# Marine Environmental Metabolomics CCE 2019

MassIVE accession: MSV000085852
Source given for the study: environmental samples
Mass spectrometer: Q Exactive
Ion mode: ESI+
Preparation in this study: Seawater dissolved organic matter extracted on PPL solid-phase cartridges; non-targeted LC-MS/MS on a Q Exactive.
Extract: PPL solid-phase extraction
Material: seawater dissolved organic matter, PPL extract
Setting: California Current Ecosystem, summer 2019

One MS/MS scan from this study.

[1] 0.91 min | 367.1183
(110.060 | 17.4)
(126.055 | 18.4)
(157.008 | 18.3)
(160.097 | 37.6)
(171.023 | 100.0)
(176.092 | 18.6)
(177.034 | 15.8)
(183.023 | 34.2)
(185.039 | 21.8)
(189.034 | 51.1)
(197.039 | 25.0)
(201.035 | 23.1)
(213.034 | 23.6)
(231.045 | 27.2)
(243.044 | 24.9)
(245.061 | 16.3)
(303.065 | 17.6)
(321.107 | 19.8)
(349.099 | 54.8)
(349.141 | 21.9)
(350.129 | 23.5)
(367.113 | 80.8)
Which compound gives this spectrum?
Low-mass fragments fit 126.055 C6H8NO2+, 110.060 C6H8NO+.
